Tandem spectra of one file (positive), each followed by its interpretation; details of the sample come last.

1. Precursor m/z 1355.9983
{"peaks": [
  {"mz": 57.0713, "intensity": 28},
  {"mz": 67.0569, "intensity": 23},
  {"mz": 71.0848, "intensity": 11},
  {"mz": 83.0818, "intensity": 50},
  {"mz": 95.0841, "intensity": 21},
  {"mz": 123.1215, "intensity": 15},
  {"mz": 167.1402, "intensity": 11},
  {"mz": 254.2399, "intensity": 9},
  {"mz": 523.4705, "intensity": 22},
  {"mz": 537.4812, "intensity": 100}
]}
Ion formula C72H145N2O16P2+; adduct and structure open. This ion alone may not settle the call. Some main peaks are unassigned, so the spectrum may be mixed. tR 1740 s.

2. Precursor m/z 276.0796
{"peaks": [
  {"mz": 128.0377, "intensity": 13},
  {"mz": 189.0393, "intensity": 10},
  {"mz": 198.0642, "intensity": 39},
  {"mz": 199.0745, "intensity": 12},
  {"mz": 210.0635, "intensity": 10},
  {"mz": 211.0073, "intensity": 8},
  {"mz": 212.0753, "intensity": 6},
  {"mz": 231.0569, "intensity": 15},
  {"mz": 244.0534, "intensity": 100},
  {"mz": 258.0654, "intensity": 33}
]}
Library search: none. No formula scored well. Mass differences fit CH4O to 244.0534, CH3NO to 231.0569. tR 1743 s.

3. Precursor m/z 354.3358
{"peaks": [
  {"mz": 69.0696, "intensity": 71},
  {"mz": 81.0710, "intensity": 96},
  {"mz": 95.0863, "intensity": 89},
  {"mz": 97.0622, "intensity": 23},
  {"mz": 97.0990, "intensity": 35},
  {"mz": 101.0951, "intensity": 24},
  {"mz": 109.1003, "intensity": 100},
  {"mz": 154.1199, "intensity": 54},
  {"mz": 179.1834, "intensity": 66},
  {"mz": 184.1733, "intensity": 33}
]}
Best ion formula, uncertain: C22H44NO2+. A better scan would help confirm this. tR 1749 s.
Assigned peaks: m/z 109.1003 C8H13+ | m/z 101.0951 C6H13O+ | m/z 95.0863 C7H11+ | m/z 81.0710 C6H9+ | m/z 69.0696 C5H9+

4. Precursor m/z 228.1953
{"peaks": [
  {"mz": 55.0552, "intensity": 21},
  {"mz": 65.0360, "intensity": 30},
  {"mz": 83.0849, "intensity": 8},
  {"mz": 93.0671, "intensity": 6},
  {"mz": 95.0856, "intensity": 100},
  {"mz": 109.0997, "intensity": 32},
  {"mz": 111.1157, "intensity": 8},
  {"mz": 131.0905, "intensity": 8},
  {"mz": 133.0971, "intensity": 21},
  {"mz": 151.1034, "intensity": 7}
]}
Best ion formula, uncertain: C13H26NO2+. tR 1764 s.
Assigned peaks: m/z 111.1157 C8H15+ | m/z 109.0997 C8H13+ | m/z 95.0856 C7H11+ | m/z 83.0849 C6H11+ | m/z 55.0552 C4H7+

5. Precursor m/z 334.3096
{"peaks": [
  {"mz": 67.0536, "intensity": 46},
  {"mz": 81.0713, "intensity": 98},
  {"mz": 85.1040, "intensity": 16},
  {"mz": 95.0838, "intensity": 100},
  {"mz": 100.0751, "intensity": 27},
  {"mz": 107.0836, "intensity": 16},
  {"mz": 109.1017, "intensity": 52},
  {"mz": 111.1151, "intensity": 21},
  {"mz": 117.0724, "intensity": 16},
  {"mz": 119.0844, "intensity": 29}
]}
Best ion formula, uncertain: C22H40NO+. tR 1767 s.
Assigned peaks: m/z 119.0844 C9H11+ | m/z 111.1151 C8H15+ | m/z 109.1017 C8H13+ | m/z 107.0836 C8H11+ | m/z 100.0751 C5H10NO+ | m/z 95.0838 C7H11+ | m/z 81.0713 C6H9+ | m/z 67.0536 C5H7+

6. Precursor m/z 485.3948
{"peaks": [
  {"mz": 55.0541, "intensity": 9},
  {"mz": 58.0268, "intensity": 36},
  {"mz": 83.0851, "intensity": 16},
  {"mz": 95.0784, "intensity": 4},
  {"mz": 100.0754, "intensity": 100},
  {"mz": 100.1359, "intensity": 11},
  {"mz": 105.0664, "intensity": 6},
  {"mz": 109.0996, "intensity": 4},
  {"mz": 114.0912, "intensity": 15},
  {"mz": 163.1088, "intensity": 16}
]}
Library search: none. Ranked ion formulas (unconfirmed): C27H53N2O5+, score 0.53. Assuming C27H53N2O5+: fragments: 163.1088 C6H15N2O3+, 114.0912 C6H12NO+, 109.0996 C8H13+, 105.0664 C3H9N2O2+, 100.0754 C5H10NO+, 83.0851 C6H11+, 58.0268 C2H4NO+, 55.0541 C4H7+. tR 1769 s.

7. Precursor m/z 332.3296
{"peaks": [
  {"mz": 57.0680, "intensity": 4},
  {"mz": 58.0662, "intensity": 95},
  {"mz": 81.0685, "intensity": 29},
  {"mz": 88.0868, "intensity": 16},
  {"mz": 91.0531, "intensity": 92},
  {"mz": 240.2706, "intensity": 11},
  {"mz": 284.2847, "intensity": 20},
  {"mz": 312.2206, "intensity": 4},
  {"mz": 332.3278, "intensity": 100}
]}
Tentatively Benzyl-dimethyl-tetradecylammonium, CCCCCCCCCCCCCC[N+](C)(C)Cc1ccccc1 or a related isomer (C23H42N, [M]+). Likely class: Benzene and substituted derivatives. tR 1779 s.
Assigned peaks: m/z 332.3278 C23H42N+ (precursor) | m/z 240.2706 C16H34N+ loss of C7H8 | m/z 91.0531 C7H7+ | m/z 81.0685 C6H9+ | m/z 58.0662 C3H8N+ | m/z 57.0680 C4H9+
Possible structures for C23H42N [M]+ (probability): Benzyl-dimethyl-tetradecylammonium, CCCCCCCCCCCCCC[N+](C)(C)Cc1ccccc1, p=66% | something else, p=34%

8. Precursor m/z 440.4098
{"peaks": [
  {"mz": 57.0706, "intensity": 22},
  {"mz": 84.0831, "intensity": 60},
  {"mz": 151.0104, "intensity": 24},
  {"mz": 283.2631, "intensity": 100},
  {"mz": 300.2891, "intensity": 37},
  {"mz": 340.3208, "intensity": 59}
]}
Ion C27H54NO3+, likely [M+H]+ of C27H53NO3; structure open. tR 1798 s.
Assigned peaks: m/z 340.3208 C21H42NO2+ | m/z 300.2891 C18H38NO2+ | m/z 283.2631 C18H35O2+ | m/z 57.0706 C4H9+
Possible structures for C27H53NO3 [M+H]+ (probability): CCCCCCCCCCCCCCCC(=O)OCCN1C(C)(C)CC(O)CC1(C)C (in silico), p=22% | something else, p=78%

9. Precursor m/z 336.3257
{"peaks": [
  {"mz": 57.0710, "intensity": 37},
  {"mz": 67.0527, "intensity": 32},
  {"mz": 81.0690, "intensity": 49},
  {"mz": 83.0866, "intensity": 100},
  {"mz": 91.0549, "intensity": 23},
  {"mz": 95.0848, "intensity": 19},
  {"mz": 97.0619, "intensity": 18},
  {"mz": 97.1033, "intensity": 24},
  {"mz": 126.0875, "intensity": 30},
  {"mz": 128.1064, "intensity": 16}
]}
Best ion formula, uncertain: C22H42NO+. tR 1818 s.
Assigned peaks: m/z 128.1064 C7H14NO+ | m/z 95.0848 C7H11+ | m/z 91.0549 C7H7+ | m/z 83.0866 C6H11+ | m/z 81.0690 C6H9+ | m/z 67.0527 C5H7+ | m/z 57.0710 C4H9+

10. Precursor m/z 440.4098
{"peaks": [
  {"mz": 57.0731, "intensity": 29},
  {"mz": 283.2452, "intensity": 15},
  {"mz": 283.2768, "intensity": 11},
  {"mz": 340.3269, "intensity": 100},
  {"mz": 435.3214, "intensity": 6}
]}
Ion formula C27H54NO3+; adduct and structure open. A better scan would help confirm this. Some main peaks are unassigned, so the spectrum may be mixed. tR 1860 s.

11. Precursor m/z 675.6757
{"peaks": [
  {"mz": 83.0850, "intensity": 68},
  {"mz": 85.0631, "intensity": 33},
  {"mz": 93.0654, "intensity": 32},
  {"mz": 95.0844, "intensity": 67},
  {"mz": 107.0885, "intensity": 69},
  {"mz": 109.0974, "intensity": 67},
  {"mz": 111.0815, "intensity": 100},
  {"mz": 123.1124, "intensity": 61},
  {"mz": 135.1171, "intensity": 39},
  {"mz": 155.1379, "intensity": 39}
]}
Ion formula C44H87N2O2+; adduct and structure open. A better scan would help confirm this. tR 1891 s.
Assigned peaks: m/z 135.1171 C10H15+ | m/z 111.0815 C7H11O+ | m/z 95.0844 C7H11+ | m/z 93.0654 C2H9N2O2+ | m/z 85.0631 C5H9O+ | m/z 83.0850 C6H11+

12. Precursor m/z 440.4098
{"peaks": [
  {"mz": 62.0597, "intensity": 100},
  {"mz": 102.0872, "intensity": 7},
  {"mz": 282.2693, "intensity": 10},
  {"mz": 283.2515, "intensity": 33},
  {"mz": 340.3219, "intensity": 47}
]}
Ion C27H54NO3+, likely [M+H]+ of C27H53NO3; structure open. A better scan would help confirm this. tR 1891 s.
Assigned peaks: m/z 340.3219 C21H42NO2+ | m/z 62.0597 C2H8NO+
Possible structures for C27H53NO3 [M+H]+ (probability): CCCCCCCCCCCCCCCC(=O)OCCN1C(C)(C)CC(O)CC1(C)C (in silico), p=16% | something else, p=84%

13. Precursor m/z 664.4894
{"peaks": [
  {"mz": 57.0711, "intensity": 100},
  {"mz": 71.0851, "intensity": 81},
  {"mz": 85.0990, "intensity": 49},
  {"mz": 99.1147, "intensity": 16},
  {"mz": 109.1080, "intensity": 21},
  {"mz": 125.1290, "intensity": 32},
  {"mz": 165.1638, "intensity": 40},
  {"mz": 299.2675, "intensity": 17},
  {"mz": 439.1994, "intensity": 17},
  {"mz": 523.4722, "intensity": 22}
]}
Best ion formula, uncertain: C35H71NO8P+. Likely class: Glycerophospholipids. tR 2028 s.
Assigned peaks: m/z 523.4722 C33H63O4+ | m/z 165.1638 C12H21+ | m/z 99.1147 C7H15+ | m/z 71.0851 C5H11+ | m/z 57.0711 C4H9+

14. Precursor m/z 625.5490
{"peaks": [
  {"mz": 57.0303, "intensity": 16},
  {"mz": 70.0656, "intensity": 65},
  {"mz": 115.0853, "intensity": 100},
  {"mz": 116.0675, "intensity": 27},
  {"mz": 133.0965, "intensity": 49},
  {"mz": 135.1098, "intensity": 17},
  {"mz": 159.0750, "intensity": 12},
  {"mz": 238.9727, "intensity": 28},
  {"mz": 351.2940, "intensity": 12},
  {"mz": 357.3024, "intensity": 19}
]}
Ion C37H73N2O5+, likely [M+H]+ of C37H72N2O5; structure open. Likely class: Carboxylic acids and derivatives. A better scan would help confirm this. tR 2033 s.
Assigned peaks: m/z 357.3024 C21H41O4+ | m/z 159.0750 C6H11N2O3+ | m/z 133.0965 C5H13N2O2+ | m/z 115.0853 C5H11N2O+ | m/z 70.0656 C4H8N+
Possible structures for C37H72N2O5 [M+H]+ (probability): CCCCCCCCCCCCCCCC(=O)OC(CCCCCCCCCCCCC)CC(=O)NC(CCCN)C(=O)O, p=18% | CCCCCCCCCCCCCCCC(=O)OC(CCCCCCCC)CCCCCCC(=O)NC(CCCN)C(=O)O, p=4% | something else, p=78%

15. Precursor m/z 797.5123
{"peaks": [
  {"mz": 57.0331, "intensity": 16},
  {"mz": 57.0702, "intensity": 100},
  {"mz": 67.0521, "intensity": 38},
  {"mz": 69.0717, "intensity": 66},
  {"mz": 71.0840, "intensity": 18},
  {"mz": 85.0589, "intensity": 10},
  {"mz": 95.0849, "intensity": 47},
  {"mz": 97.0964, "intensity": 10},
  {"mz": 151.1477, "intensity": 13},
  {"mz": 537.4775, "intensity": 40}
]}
Probably PI 31:0, C40H77O13P, as [M+H]+. A better scan would help confirm this. tR 2044 s.
Assigned peaks: m/z 151.1477 C11H19+ | m/z 95.0849 C7H11+ | m/z 71.0840 C5H11+ | m/z 69.0717 C5H9+ | m/z 57.0702 C4H9+ | m/z 57.0331 C3H5O+

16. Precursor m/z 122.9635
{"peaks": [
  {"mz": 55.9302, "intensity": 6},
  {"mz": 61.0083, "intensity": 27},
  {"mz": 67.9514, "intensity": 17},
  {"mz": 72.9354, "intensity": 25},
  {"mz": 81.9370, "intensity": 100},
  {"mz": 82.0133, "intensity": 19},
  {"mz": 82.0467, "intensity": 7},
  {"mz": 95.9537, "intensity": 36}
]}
Likely inorganic or metal-containing ion. tR 2083 s.

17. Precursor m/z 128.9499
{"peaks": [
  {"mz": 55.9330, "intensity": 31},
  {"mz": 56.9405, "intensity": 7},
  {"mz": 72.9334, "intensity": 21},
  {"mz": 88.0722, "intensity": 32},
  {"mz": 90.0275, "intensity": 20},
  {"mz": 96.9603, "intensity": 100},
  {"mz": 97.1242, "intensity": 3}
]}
Ion C2H3Cl2O2+, likely [M+H]+ of C2H2Cl2O2; structure open. Some main peaks are unassigned, so the spectrum may be mixed. tR 2084 s.

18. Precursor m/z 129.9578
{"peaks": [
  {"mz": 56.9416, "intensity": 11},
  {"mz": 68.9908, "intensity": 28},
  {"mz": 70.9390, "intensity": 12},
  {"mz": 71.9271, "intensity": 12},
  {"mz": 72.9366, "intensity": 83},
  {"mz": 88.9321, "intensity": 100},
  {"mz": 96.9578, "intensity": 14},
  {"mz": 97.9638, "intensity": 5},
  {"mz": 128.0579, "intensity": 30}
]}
Likely iron adduct ion: FeH2N4O+. tR 2089 s.

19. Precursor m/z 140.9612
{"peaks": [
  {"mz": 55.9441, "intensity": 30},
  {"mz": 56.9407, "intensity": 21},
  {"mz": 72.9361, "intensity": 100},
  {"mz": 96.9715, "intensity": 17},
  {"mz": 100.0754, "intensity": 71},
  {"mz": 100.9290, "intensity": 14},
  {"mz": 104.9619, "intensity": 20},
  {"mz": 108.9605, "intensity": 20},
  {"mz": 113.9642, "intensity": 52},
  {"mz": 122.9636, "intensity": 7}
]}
Likely inorganic or metal-containing ion. tR 2090 s.

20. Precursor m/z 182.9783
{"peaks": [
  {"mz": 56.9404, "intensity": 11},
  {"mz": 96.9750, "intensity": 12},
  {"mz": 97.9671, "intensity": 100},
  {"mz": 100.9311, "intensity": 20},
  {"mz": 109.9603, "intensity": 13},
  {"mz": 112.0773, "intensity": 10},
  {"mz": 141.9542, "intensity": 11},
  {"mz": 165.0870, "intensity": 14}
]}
Likely inorganic or metal-containing ion. tR 2106 s.

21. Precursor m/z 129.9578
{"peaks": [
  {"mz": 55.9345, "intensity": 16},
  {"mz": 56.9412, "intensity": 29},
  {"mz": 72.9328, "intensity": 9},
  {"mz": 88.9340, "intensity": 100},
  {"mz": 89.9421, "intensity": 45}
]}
Likely inorganic or metal-containing ion. tR 2187 s.

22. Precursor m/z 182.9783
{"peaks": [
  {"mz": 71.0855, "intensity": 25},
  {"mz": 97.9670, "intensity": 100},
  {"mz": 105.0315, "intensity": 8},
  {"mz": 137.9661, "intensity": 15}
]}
Likely inorganic or metal-containing ion. A better scan would help confirm this. tR 2233 s.

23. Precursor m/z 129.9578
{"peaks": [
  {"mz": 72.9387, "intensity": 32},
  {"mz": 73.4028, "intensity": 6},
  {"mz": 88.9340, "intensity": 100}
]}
Likely inorganic or metal-containing ion. tR 2242 s.

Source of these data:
Source: Streptomyces sp.
Mass spectrometer: 6530A Q-TOF LC/MS
Latitude and longitude as deposited: 26.59 N, 102.03 W
Study: Mexican Actinobacterial Isolates
Tags: Streptomyces, Nocardia, Natural products
MassIVE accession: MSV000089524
